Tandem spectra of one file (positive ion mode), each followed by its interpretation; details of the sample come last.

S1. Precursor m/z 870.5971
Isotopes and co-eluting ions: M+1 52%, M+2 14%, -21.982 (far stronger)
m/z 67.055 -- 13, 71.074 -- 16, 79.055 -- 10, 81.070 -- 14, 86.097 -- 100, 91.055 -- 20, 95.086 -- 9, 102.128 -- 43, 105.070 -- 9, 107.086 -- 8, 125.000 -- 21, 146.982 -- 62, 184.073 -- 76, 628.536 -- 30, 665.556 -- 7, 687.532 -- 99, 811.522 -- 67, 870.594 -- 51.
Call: Low-mass fragments fit 107.086 C8H11+, 105.070 C8H9+, 102.128 C6H16N+, 95.086 C7H11+, 91.055 C7H7+, 86.097 C5H12N+, 81.070 C6H9+, 79.055 C6H7+, 67.055 C5H7+. Commonly read as 91.055 (benzyl or tropylium), though other structures fit. Retention time: 597 s. Collision energy 40.

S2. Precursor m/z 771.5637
m/z 57.071 -- 4, 60.082 -- 5 (C3H10N+), 67.055 -- 4, 71.074 -- 3, 79.055 -- 2, 81.070 -- 3, 86.097 -- 29 (C5H12N+), 91.055 -- 3, 95.086 -- 3, 98.985 -- 3, 104.107 -- 2, 125.000 -- 21 (C2H6O4P+), 184.073 -- 100 (C5H15NO4P+), 342.307 -- 3, 343.310 -- 2, 628.539 -- 2, 629.547 -- 2, 630.544 -- 12.
Call: Ion formula probably C42H80N2O8P+. Confidence 0.57. The spectrum may be mixed. Retention time: 597 s. Collision energy 40.

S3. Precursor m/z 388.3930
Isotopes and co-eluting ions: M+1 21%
m/z 58.066 -- 28 (C3H8N+), 60.082 -- 5 (C3H10N+), 88.113 -- 12 (C5H14N+), 89.060 -- 9, 91.055 -- 71 (C7H7+), 102.128 -- 5 (C6H16N+), 119.086 -- 29 (C9H11+), 122.120 -- 3, 133.086 -- 5, 179.859 -- 3, 203.255 -- 3, 215.161 -- 3, 296.329 -- 16, 316.061 -- 3, 371.226 -- 4, 388.393 -- 100 (C27H50N+ (precursor)).
Call: [M]+ of C27H50N; probably N-Benzyldimethylstearyl ammonium, CCCCCCCCCCCCCCCCCC[N+](C)(C)Cc1ccccc1 or a near isomer. Likely class: Benzene and substituted derivatives. Confidence 0.80. Retention time: 596 s. Collision energy 40.
Candidates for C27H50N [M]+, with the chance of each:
N-Benzyldimethylstearyl ammonium, CCCCCCCCCCCCCCCCCC[N+](C)(C)Cc1ccccc1, p=0.80
hexadecyl-dimethyl-(1-phenylpropan-2-yl)azanium, CCCCCCCCCCCCCCCC[N+](C)(C)C(C)Cc1ccccc1, p=0.12
other, p=0.08

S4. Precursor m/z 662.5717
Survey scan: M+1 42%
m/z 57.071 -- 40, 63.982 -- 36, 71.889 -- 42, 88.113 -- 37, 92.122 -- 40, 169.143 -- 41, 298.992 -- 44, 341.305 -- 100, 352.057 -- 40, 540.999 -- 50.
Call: Ion formula probably C41H76NO5+. Some main peaks are unassigned, so the spectrum may be mixed. Retention time: 598 s. Collision energy 40.

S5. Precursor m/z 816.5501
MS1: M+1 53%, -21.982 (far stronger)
m/z 57.071 -- 18 (C4H9+), 67.055 -- 23 (C5H7+), 71.086 -- 10 (C5H11+), 79.055 -- 11 (C6H7+), 81.070 -- 18 (C6H9+), 86.097 -- 32 (C5H12N+), 91.055 -- 24 (C7H7+), 93.070 -- 9 (C7H9+), 95.086 -- 20 (C7H11+), 120.966 -- 86, 125.000 -- 20, 164.008 -- 100 (C2H8NNaO4P+), 184.073 -- 82, 631.565 -- 14, 653.549 -- 12, 675.531 -- 60, 773.511 -- 30 (C43H75NaO8P+ (C2H5N lost)), 816.547 -- 46 (C45H80NNaO8P+ (precursor)).
Call: Ion formula probably C45H80NNaO8P+. Likely class: Glycerophospholipids. Confidence 0.52. Retention time: 596 s. Collision energy 40.

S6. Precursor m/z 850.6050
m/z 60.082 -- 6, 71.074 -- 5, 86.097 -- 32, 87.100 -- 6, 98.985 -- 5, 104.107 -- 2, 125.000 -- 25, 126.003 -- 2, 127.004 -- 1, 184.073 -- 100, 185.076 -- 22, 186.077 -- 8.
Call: Low-mass fragments fit 86.097 C5H12N+, 60.082 C3H10N+. The spectrum may be mixed. Retention time: 596 s. Collision energy 40.

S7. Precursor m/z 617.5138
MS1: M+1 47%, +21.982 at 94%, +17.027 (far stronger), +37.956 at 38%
m/z 55.055 -- 22 (C4H7+), 67.055 -- 57 (C5H7+), 69.071 -- 24 (C5H9+), 79.055 -- 25 (C6H7+), 81.070 -- 53 (C6H9+), 83.086 -- 16 (C6H11+), 91.055 -- 13 (C7H7+), 93.070 -- 35 (C7H9+), 95.086 -- 47 (C7H11+), 105.070 -- 17 (C8H9+), 107.086 -- 20 (C8H11+), 109.101 -- 18 (C8H13+), 119.086 -- 17 (C9H11+), 121.101 -- 16 (C9H13+), 131.085 -- 13 (C10H11+), 133.101 -- 11 (C10H13+), 599.500 -- 16, 617.513 -- 100 (C39H69O5+ (precursor)).
Call: Ion formula probably C39H69O5+. Retention time: 598 s. Collision energy 40.

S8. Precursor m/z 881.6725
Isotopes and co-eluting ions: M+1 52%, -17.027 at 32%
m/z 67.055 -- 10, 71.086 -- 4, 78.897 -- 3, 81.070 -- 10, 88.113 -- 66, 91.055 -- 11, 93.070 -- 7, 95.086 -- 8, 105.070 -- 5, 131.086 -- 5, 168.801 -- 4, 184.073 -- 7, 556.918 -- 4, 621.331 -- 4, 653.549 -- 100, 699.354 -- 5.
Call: Low-mass fragments fit 131.086 C10H11+, 95.086 C7H11+, 93.070 C7H9+, 91.055 C7H7+, 88.113 C5H14N+, 81.070 C6H9+, 67.055 C5H7+. Retention time: 596 s. Collision energy 40.

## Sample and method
Sample origin: Mus musculus
Acquired on: Thermo Q Exactive Plus Orbitrap
Study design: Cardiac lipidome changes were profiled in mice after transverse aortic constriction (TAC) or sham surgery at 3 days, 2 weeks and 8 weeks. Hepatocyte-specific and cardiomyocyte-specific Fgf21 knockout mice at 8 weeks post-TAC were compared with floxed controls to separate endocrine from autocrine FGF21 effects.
Material: heart
Treatment: sham surgery (control)
Method: positive ion mode, reversed phase C18
Time: 3 days post-surgery
Genotype: Fgf21 floxed control (wild type)
Title: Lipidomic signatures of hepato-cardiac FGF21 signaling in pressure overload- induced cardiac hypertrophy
